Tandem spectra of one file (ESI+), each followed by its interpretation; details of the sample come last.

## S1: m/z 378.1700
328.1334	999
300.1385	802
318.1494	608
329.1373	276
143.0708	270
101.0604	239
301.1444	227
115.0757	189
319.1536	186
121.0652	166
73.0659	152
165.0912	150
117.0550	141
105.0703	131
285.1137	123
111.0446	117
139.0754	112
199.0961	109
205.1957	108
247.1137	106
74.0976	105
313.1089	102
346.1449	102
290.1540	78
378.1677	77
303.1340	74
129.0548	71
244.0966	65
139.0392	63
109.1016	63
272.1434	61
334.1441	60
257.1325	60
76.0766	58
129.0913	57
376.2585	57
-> Best ion formula, uncertain: C23H24NO4+. (p = 0.82). It comes off at 6.9 min.
Peak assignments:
73.0659 C4H9O+
74.0976 C4H12N+
76.0766 C3H10NO+
101.0604 C5H9O2+
105.0703 C8H9+
109.1016 C8H13+
111.0446 C6H7O2+
115.0757 C6H11O2+
117.0550 C5H9O3+
121.0652 C8H9O+
129.0548 C6H9O3+
129.0913 C7H13O2+
139.0392 C7H7O3+
139.0754 C8H11O2+
143.0708 C7H11O3+
165.0912 C10H13O2+
199.0961 C10H15O4+ (C13H9N lost)
244.0966 C14H14NO3+ (C9H10O lost)
247.1137 C18H15O+ (C5H9NO3 lost)
257.1325 C20H17+ (C3H7NO4 lost)
272.1434 C20H18N+ (C3H6O4 lost)
285.1137 C17H17O4+ (C6H7N lost)
290.1540 C20H20NO+ (C3H4O3 lost)
300.1385 C21H18NO+ (C2H6O3 lost)
313.1089 C21H15NO2+•
318.1494 C21H20NO2+ (C2H4O2 lost)
328.1334 C22H18NO2+ (CH6O2 lost)
334.1441 C21H20NO3+ (C2H4O lost)
346.1449 C22H20NO3+ (CH4O lost)
378.1677 C23H24NO4+ precursor

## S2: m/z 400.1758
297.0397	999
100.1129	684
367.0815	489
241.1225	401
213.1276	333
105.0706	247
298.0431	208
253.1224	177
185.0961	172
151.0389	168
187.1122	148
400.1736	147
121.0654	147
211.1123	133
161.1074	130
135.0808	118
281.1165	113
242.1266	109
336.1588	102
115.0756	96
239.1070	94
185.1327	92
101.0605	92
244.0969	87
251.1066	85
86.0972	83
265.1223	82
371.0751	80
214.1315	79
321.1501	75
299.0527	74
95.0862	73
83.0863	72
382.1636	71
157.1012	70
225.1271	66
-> Ion C22H26NO6+, likely [M+H]+ of C22H25NO6; structure open. (p = 0.73). It comes off at 6.9 min.
Peak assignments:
83.0863 C6H11+
86.0972 C5H12N+
95.0862 C7H11+
100.1129 C6H14N+
101.0605 C5H9O2+
105.0706 C8H9+
115.0756 C6H11O2+
121.0654 C8H9O+
135.0808 C9H11O+
151.0389 C8H7O3+
157.1012 C12H13+
185.0961 C13H13O+
185.1327 C14H17+
187.1122 C13H15O+
211.1123 C15H15O+ (C7H11NO5 lost)
213.1276 C15H17O+ (C7H9NO5 lost)
225.1271 C16H17O+ (C6H9NO5 lost)
239.1070 C16H15O2+ (C6H11NO4 lost)
241.1225 C16H17O2+ (C6H9NO4 lost)
244.0969 C14H14NO3+ (C8H12O3 lost)
251.1066 C17H15O2+ (C5H11NO4 lost)
253.1224 C17H17O2+ (C5H9NO4 lost)
265.1223 C18H17O2+ (C4H9NO4 lost)
281.1165 C18H17O3+ (C4H9NO3 lost)
321.1501 C21H21O3+ (CH5NO3 lost)
336.1588 C21H22NO3+ (CH2O2 + H2O lost)
400.1736 C22H26NO6+ precursor

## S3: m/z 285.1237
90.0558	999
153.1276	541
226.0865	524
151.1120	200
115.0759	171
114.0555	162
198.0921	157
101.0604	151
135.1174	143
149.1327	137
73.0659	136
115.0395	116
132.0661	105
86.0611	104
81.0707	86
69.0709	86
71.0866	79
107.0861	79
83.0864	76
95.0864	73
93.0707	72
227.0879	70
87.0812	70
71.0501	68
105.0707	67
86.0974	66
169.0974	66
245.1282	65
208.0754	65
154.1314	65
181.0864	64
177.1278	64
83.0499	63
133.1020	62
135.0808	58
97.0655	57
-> Best ion formula, uncertain: C16H17N2O3+. Another ion of the same compound would help confirm this. (p = 0.64). It comes off at 6.9 min.
Peak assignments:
69.0709 C5H9+
71.0501 C4H7O+
71.0866 C5H11+
73.0659 C4H9O+
81.0707 C6H9+
83.0499 C5H7O+
83.0864 C6H11+
86.0611 C4H8NO+ (C12H9NO2 lost)
87.0812 C5H11O+ (C11H6N2O2 lost)
90.0558 C3H8NO2+ (C13H9NO lost)
93.0707 C7H9+ (C9H8N2O3 lost)
95.0864 C7H11+ (C9H6N2O3 lost)
97.0655 C6H9O+ (C10H8N2O2 lost)
101.0604 C5H9O2+ (C11H8N2O lost)
105.0707 C8H9+ (C8H8N2O3 lost)
107.0861 C8H11+ (C8H6N2O3 lost)
114.0555 C5H8NO2+ (C11H9NO lost)
115.0395 C5H7O3+ (C11H10N2 lost)
115.0759 C6H11O2+ (C10H6N2O lost)
132.0661 C5H10NO3+ (C11H7N lost)
133.1020 C10H13+ (C6H4N2O3 lost)
135.0808 C9H11O+ (C7H6N2O2 lost)
169.0974 C8H13N2O2+ (C8H4O lost)
181.0864 C10H13O3+ (C6H4N2 lost)
198.0921 C13H12NO+ (C3H5NO2 lost)
208.0754 C14H10NO+ (C2H7NO2 lost)
226.0865 C14H12NO2+ (C2H5NO lost)

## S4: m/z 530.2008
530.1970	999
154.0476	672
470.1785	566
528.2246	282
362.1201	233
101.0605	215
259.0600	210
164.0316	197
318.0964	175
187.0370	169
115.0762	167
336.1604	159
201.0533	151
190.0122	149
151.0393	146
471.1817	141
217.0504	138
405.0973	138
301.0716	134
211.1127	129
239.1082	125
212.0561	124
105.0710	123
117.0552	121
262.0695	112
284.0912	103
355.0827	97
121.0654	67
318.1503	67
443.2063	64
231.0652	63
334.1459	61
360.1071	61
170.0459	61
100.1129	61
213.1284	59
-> Low-mass fragments fit 121.0654 C8H9O+, 117.0552 C5H9O3+, 115.0762 C6H11O2+, 105.0710 C8H9+, 101.0605 C5H9O2+, 100.1129 C6H14N+. It comes off at 6.9 min.

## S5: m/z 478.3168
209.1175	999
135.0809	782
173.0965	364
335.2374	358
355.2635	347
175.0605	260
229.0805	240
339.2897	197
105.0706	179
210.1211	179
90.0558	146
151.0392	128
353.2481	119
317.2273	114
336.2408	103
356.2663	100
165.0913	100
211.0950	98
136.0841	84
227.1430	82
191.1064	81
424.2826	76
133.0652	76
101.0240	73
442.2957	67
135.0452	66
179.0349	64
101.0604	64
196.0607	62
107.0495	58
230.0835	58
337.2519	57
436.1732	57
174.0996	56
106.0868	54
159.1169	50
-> Best ion formula, uncertain: C27H44NO6+. Another ion of the same compound would help confirm this. (p = 0.50). It comes off at 6.9 min.
Peak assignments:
90.0558 C3H8NO2+
101.0240 C4H5O3+
101.0604 C5H9O2+
105.0706 C8H9+
106.0868 C4H12NO2+
107.0495 C7H7O+
133.0652 C9H9O+
135.0452 C8H7O2+
135.0809 C9H11O+
151.0392 C8H7O3+
159.1169 C12H15+
165.0913 C10H13O2+
173.0965 C12H13O+
175.0605 C7H11O5+
179.0349 C9H7O4+
191.1064 C12H15O2+
196.0607 C9H10NO4+
209.1175 C12H17O3+
227.1430 C16H19O+
317.2273 C24H29+ (C3H15NO6 lost)
335.2374 C24H31O+ (C3H13NO5 lost)
337.2519 C24H33O+ (C3H11NO5 lost)
339.2897 C21H39O3+ (C6H5NO3 lost)
353.2481 C24H33O2+ (C3H11NO4 lost)
355.2635 C24H35O2+ (C3H9NO4 lost)
442.2957 C27H40NO4+ (2 H2O lost)

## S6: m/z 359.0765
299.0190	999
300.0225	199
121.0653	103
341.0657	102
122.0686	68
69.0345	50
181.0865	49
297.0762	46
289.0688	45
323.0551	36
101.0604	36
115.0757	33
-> Not annotated. It comes off at 6.9 min.

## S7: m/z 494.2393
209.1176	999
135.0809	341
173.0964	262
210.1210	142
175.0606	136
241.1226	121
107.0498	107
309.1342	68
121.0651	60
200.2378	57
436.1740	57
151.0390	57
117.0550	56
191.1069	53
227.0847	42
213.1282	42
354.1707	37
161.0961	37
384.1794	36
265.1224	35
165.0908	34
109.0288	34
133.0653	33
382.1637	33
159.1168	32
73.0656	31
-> Formula candidates: C25H36NO9+, score 0.60. If right, neutral C25H32O9, [M+NH4]+. Assuming C25H36NO9+: fragments: 309.1342 C16H21O6+, 241.1226 C16H17O2+, 213.1282 C15H17O+, 209.1176 C12H17O3+, 200.2378 C13H30N+, 191.1069 C12H15O2+, 175.0606 C7H11O5+, 173.0964 C12H13O+, 151.0390 C8H7O3+, 135.0809 C9H11O+, 121.0651 C8H9O+, 117.0550 C5H9O3+, 107.0498 C7H7O+. It comes off at 6.9 min.

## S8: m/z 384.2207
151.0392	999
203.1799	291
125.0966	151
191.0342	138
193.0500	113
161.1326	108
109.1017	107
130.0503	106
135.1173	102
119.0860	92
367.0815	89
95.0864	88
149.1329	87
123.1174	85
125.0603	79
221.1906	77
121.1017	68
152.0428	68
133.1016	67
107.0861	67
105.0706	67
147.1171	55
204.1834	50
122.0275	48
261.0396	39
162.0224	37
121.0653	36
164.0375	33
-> Formula candidates: C20H34NO4S+, score 0.65. Assuming C20H34NO4S+: assigned ions: 221.1906 C15H25O+, 203.1799 C15H23+, 193.0500 C10H9O4+, 191.0342 C10H7O4+, 161.1326 C12H17+, 151.0392 C8H7O3+, 149.1329 C11H17+, 147.1171 C11H15+, 135.1173 C10H15+, 133.1016 C10H13+, 130.0503 C5H8NO3+, 125.0966 C8H13O+, 125.0603 C7H9O2+, 123.1174 C9H15+, 122.0275 C3H8NO2S+, 121.1017 C9H13+, 119.0860 C9H11+, 109.1017 C8H13+, 107.0861 C8H11+, 105.0706 C8H9+, 95.0864 C7H11+. It comes off at 6.9 min.

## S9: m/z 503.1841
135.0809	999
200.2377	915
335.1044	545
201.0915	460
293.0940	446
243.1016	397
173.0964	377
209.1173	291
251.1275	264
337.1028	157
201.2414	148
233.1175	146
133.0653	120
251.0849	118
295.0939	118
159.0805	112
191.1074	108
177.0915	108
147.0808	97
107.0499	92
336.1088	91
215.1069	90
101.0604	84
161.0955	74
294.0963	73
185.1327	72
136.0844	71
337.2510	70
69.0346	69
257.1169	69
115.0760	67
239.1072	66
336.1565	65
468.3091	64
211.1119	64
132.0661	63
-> Formula candidates: C25H31N2O7S+, score 0.09. Low-mass fragments fit 132.0661 C5H10NO3+, 115.0760 C6H11O2+, 107.0499 C7H7O+, 101.0604 C5H9O2+, 69.0346 C4H5O+. It comes off at 6.9 min.

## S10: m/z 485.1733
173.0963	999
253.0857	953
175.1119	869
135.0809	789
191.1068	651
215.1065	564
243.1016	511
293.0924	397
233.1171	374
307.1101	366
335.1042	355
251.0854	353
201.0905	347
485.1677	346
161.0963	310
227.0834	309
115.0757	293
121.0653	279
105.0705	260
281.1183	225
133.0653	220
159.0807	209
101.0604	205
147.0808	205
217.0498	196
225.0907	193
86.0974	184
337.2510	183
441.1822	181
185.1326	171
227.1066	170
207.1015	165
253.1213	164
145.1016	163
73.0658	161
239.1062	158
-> Formula candidates: C25H29N2O6S+, score 0.08. Low-mass fragments fit 145.1016 C11H13+, 105.0705 C8H9+, 101.0604 C5H9O2+, 86.0974 C5H12N+, 73.0658 C4H9O+. Commonly read as 86.0974 (leucine or isoleucine immonium), though other structures fit. It comes off at 6.9 min.

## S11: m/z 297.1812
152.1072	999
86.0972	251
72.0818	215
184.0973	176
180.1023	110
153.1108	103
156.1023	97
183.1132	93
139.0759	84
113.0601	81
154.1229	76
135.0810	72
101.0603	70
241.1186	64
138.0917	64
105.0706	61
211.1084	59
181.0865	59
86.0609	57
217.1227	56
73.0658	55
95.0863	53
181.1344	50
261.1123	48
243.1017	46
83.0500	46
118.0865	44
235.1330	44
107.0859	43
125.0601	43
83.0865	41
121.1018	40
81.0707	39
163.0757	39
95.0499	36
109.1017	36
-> Best ion formula, uncertain: C15H25N2O4+. The call may need more than this one scan. (p = 0.67). It comes off at 6.9 min.
Peak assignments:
72.0818 C4H10N+
73.0658 C4H9O+
83.0500 C5H7O+
83.0865 C6H11+
86.0609 C4H8NO+
86.0972 C5H12N+
95.0863 C7H11+
101.0603 C5H9O2+ (C10H16N2O2 lost)
105.0706 C8H9+ (C7H16N2O4 lost)
107.0859 C8H11+ (C7H14N2O4 lost)
113.0601 C6H9O2+ (C9H16N2O2 lost)
118.0865 C5H12NO2+ (C10H13NO2 lost)
121.1018 C9H13+ (C6H12N2O4 lost)
125.0601 C7H9O2+ (C8H16N2O2 lost)
135.0810 C9H11O+ (C6H14N2O3 lost)
138.0917 C8H12NO+ (C7H13NO3 lost)
139.0759 C8H11O2+ (C7H14N2O2 lost)
152.1072 C9H14NO+ (C6H11NO3 lost)
154.1229 C9H16NO+ (C6H9NO3 lost)
156.1023 C8H14NO2+ (C7H11NO2 lost)
180.1023 C10H14NO2+ (C5H11NO2 lost)
181.0865 C10H13O3+ (C5H12N2O lost)
181.1344 C10H17N2O+ (C5H8O3 lost)
183.1132 C9H15N2O2+ (C6H10O2 lost)
184.0973 C9H14NO3+ (C6H11NO lost)
211.1084 C10H15N2O3+ (C5H10O lost)
217.1227 C14H17O2+ (CH8N2O2 lost)
235.1330 C14H19O3+ (CH6N2O lost)
241.1186 C11H17N2O4+ (C4H8 lost)

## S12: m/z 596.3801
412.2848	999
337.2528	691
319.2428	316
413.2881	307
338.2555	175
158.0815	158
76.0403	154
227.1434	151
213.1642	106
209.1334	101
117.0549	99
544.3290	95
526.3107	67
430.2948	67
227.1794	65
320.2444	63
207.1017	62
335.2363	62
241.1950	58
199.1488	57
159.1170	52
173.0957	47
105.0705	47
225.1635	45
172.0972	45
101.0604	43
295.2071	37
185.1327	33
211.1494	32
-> Low-mass fragments fit 159.1170 C12H15+, 117.0549 C5H9O3+, 76.0403 C2H6NO2+. It comes off at 6.9 min.

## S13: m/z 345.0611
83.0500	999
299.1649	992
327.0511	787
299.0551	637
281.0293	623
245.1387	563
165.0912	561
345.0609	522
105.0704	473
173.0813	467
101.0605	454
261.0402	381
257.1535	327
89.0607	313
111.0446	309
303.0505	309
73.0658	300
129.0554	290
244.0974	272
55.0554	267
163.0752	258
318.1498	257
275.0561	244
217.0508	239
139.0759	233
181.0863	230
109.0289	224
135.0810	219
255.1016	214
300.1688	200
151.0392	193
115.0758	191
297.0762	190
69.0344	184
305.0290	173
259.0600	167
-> Losses from the precursor: H2O to 327.0511, C2H2O to 303.0505. Low-mass fragments fit 129.0554 C6H9O3+, 111.0446 C6H7O2+, 105.0704 C8H9+, 101.0605 C5H9O2+, 89.0607 C4H9O2+, 83.0500 C5H7O+, 73.0658 C4H9O+, 69.0344 C4H5O+, 55.0554 C4H7+. Commonly read as 89.0607 (polyethylene glycol unit), though other structures fit. It comes off at 7.0 min.

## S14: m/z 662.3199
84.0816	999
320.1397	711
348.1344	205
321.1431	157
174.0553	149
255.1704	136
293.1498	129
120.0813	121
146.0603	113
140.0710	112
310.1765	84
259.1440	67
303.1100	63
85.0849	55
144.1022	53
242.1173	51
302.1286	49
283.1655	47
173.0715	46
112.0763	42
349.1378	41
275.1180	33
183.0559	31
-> Best ion formula, uncertain: C35H44N5O8+. (p = 0.79). It comes off at 7.0 min.
Peak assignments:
84.0816 C5H10N+
112.0763 C6H10NO+
120.0813 C8H10N+
140.0710 C7H10NO2+
144.1022 C7H14NO2+
146.0603 C9H8NO+
173.0715 C10H9N2O+
174.0553 C10H8NO2+
255.1704 C13H23N2O3+
259.1440 C15H19N2O2+
283.1655 C14H23N2O4+
293.1498 C15H21N2O4+
302.1286 C19H16N3O+
310.1765 C15H24N3O4+
320.1397 C19H18N3O2+
348.1344 C20H18N3O3+

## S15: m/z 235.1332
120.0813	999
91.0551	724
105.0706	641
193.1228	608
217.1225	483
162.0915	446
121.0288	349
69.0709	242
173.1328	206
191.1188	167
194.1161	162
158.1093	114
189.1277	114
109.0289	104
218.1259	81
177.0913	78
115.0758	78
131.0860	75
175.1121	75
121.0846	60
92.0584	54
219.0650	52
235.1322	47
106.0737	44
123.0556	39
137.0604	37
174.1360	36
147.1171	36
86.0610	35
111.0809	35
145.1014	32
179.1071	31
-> Losses from the precursor: H2O to 217.1225, C2H2O to 193.1228, CH2O2 to 189.1277. Low-mass fragments fit 173.1328 C13H17+, 131.0860 C10H11+, 109.0289 C6H5O2+, 105.0706 C8H9+, 91.0551 C7H7+, 69.0709 C5H9+. Commonly read as 91.0551 (benzyl or tropylium), though other structures fit. It comes off at 7.0 min.

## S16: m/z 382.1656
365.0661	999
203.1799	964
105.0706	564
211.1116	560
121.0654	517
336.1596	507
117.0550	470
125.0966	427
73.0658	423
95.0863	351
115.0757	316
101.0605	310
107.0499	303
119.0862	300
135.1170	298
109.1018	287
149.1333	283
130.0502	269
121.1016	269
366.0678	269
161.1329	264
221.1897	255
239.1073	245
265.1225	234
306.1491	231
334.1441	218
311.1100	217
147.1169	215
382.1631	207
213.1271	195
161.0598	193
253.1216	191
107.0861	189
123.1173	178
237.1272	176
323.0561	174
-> Best ion formula, uncertain: C22H24NO5+. A better scan would help confirm this. (p = 0.80). It comes off at 7.0 min.
Peak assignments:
73.0658 C4H9O+
95.0863 C7H11+
101.0605 C5H9O2+
105.0706 C8H9+
107.0499 C7H7O+
107.0861 C8H11+
109.1018 C8H13+
115.0757 C6H11O2+
117.0550 C5H9O3+
119.0862 C9H11+
121.0654 C8H9O+
121.1016 C9H13+
123.1173 C9H15+
125.0966 C8H13O+
130.0502 C5H8NO3+
135.1170 C10H15+
147.1169 C11H15+
149.1333 C11H17+
161.0598 C10H9O2+
161.1329 C12H17+
211.1116 C15H15O+ (C7H9NO4 lost)
213.1271 C15H17O+ (C7H7NO4 lost)
237.1272 C17H17O+ (C5H7NO4 lost)
239.1073 C16H15O2+ (C6H9NO3 lost)
253.1216 C17H17O2+ (C5H7NO3 lost)
265.1225 C18H17O2+ (C4H7NO3 lost)
306.1491 C20H20NO2+ (C2H4O3 lost)
334.1441 C21H20NO3+ (CH4O2 lost)
336.1596 C21H22NO3+ (CH2O2 lost)
382.1631 C22H24NO5+ precursor

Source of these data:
Organism or sample type: Fusarium fujikuroi
Mass spectrometer: Q Exactive
Material: culture extract
Medium: low-nitrogen ICI medium (6 mM NH4NO3)
Treatment: unconditioned medium control
Project: Fusarium
MassIVE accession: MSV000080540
